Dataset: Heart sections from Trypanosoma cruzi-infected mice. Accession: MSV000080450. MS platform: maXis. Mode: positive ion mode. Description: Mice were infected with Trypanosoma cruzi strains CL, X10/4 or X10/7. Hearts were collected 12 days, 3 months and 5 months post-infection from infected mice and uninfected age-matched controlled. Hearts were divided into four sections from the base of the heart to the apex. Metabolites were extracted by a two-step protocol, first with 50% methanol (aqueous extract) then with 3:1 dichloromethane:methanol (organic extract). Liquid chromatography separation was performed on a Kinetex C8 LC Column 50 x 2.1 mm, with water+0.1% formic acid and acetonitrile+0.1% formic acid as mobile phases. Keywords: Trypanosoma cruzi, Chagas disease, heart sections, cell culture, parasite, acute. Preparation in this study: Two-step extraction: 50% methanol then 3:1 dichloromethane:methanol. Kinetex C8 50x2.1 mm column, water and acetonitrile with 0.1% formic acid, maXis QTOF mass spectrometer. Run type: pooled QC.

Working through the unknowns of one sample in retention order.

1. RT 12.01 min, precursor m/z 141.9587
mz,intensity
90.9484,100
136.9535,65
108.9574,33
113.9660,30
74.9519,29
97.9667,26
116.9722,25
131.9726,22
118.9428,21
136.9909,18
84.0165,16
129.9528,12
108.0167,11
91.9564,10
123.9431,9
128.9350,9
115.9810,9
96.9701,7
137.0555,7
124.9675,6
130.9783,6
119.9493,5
Reads as inorganic or metal-containing ion. Confidence 0.80.

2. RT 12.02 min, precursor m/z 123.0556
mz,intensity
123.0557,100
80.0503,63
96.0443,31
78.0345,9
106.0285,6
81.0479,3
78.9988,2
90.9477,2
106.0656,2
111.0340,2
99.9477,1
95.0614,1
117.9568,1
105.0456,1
[M+H]+ of C6H6N2O; probably Nicotinamide, NC(=O)c1cccnc1 or a near isomer. Confidence 0.72.
Structure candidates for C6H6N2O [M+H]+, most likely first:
Nicotinamide, NC(=O)c1cccnc1 45%
something else 55%
Peaks:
123.0557 = C6H7N2O+ precursor
106.0285 = C6H4NO+ (NH3 lost)
96.0443 = C5H6NO+ (HCN lost)
80.0503 = C5H6N+ (HNCO lost)
78.0345 = C5H4N+ (CH3NO lost)

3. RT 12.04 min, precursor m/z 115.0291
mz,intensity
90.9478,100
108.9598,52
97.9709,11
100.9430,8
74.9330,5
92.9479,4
Reads as inorganic or metal-containing ion. Confidence 0.80.

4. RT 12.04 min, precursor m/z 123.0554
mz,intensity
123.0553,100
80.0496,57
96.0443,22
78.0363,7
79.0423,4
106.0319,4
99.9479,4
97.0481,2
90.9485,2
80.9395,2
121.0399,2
[M+H]+ of C6H6N2O; probably Nicotinamide, NC(=O)c1cccnc1 or a near isomer. Class: Pyridines and derivatives. Confidence 0.72.
Structure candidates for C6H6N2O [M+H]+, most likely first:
Nicotinamide, NC(=O)c1cccnc1 45%
something else 55%
Peaks:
123.0553 = C6H7N2O+ precursor
96.0443 = C5H6NO+ (HCN lost)
80.0496 = C5H6N+ (HNCO lost)

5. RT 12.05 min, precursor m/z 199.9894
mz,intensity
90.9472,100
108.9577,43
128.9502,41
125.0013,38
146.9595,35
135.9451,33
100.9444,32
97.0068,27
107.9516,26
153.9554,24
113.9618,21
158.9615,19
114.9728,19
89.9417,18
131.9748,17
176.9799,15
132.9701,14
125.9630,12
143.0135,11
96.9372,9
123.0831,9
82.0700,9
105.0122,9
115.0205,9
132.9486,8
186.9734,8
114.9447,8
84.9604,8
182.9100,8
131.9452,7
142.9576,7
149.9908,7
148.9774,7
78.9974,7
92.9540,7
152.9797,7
Reads as inorganic or metal-containing ion. Confidence 0.80.

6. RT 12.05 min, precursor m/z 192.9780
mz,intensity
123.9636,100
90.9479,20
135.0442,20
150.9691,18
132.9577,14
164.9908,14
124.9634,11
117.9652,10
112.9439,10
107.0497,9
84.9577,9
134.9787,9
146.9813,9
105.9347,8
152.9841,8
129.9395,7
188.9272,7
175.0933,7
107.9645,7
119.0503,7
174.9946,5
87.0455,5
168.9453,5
Neutral losses: C2H4O2 to 132.9577. No confident formula. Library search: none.

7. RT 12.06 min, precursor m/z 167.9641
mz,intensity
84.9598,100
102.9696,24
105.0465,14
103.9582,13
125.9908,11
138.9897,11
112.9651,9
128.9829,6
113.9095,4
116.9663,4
Reads as inorganic or metal-containing ion. Confidence 0.80.

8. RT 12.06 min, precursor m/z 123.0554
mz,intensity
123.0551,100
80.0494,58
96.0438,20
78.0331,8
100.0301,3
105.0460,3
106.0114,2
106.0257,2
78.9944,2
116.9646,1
[M+H]+ of C6H6N2O; probably Nicotinamide, NC(=O)c1cccnc1 or a near isomer. Confidence 0.72.
Structure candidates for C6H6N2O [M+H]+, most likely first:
Nicotinamide, NC(=O)c1cccnc1 45%
something else 55%
Peaks:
123.0551 = C6H7N2O+ precursor
96.0438 = C5H6NO+ (HCN lost)
80.0494 = C5H6N+ (HNCO lost)
78.0331 = C5H4N+ (CH3NO lost)

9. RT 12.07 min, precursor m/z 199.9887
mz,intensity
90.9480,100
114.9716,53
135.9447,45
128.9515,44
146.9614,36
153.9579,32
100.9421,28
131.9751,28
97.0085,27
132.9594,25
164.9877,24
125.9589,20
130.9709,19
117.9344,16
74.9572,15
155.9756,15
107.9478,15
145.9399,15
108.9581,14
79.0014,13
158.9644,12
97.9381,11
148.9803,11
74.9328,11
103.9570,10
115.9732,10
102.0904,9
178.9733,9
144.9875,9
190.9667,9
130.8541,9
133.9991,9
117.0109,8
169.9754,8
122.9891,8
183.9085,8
Reads as inorganic or metal-containing ion. Confidence 0.80.

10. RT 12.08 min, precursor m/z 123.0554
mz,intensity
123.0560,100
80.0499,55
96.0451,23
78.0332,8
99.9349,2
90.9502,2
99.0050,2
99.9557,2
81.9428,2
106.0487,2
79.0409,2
[M+H]+ of C6H6N2O; probably Nicotinamide, NC(=O)c1cccnc1 or a near isomer. Confidence 0.72.
Structure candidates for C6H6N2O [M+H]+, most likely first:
Nicotinamide, NC(=O)c1cccnc1 44%
something else 56%
Peaks:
123.0560 = C6H7N2O+ precursor
96.0451 = C5H6NO+ (HCN lost)
80.0499 = C5H6N+ (HNCO lost)
78.0332 = C5H4N+ (CH3NO lost)

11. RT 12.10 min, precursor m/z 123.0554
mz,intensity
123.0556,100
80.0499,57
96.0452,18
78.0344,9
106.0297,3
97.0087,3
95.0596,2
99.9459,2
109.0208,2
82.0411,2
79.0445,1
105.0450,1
[M+H]+ of C6H6N2O; probably Nicotinamide, NC(=O)c1cccnc1 or a near isomer. Confidence 0.72.
Structure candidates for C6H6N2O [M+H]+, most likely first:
Nicotinamide, NC(=O)c1cccnc1 45%
something else 55%
Peaks:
123.0556 = C6H7N2O+ precursor
106.0297 = C6H4NO+ (NH3 lost)
96.0452 = C5H6NO+ (HCN lost)
95.0596 = C5H7N2+ (CO lost)
80.0499 = C5H6N+ (HNCO lost)
78.0344 = C5H4N+ (CH3NO lost)

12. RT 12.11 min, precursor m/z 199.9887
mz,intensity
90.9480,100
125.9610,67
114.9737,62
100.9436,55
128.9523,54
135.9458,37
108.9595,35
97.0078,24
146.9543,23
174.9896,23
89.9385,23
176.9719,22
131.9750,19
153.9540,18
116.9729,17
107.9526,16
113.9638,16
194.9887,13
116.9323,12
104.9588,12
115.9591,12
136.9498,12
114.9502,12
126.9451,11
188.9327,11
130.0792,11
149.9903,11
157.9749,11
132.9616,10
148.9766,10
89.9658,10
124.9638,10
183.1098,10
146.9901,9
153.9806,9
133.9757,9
Reads as inorganic or metal-containing ion. This scan alone may not settle the call. Confidence 0.78.

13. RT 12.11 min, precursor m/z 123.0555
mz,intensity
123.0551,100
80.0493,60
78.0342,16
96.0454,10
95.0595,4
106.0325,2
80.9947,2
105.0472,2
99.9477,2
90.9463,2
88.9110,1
[M+H]+ of C6H6N2O; probably Nicotinamide, NC(=O)c1cccnc1 or a near isomer. Confidence 0.72.
Structure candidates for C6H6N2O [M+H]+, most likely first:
Nicotinamide, NC(=O)c1cccnc1 45%
something else 55%
Peaks:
123.0551 = C6H7N2O+ precursor
96.0454 = C5H6NO+ (HCN lost)
95.0595 = C5H7N2+ (CO lost)
80.0493 = C5H6N+ (HNCO lost)
78.0342 = C5H4N+ (CH3NO lost)

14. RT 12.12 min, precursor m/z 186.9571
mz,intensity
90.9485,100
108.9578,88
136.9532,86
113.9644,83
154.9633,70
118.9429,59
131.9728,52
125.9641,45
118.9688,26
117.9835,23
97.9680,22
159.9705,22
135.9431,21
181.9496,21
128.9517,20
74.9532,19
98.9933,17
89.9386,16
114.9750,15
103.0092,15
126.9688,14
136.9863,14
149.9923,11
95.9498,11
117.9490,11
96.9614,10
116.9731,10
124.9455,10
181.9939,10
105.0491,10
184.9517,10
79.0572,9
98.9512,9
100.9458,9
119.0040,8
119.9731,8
Reads as inorganic or metal-containing ion. Confidence 0.80.

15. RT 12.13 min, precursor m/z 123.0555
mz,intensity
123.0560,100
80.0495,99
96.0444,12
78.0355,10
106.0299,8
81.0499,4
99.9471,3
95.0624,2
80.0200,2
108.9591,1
[M+H]+ of C6H6N2O; probably Nicotinamide, NC(=O)c1cccnc1 or a near isomer. Class: Pyridines and derivatives. Confidence 0.72.
Structure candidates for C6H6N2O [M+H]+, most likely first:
Nicotinamide, NC(=O)c1cccnc1 45%
something else 55%
Peaks:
123.0560 = C6H7N2O+ precursor
106.0299 = C6H4NO+ (NH3 lost)
96.0444 = C5H6NO+ (HCN lost)
80.0495 = C5H6N+ (HNCO lost)

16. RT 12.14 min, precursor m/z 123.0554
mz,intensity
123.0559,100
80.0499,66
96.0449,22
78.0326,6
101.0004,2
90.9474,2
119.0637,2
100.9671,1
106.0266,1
[M+H]+ of C6H6N2O; probably Nicotinamide, NC(=O)c1cccnc1 or a near isomer. Class: Pyridines and derivatives. Confidence 0.72.
Structure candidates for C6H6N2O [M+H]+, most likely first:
Nicotinamide, NC(=O)c1cccnc1 45%
something else 55%
Peaks:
123.0559 = C6H7N2O+ precursor
96.0449 = C5H6NO+ (HCN lost)
80.0499 = C5H6N+ (HNCO lost)
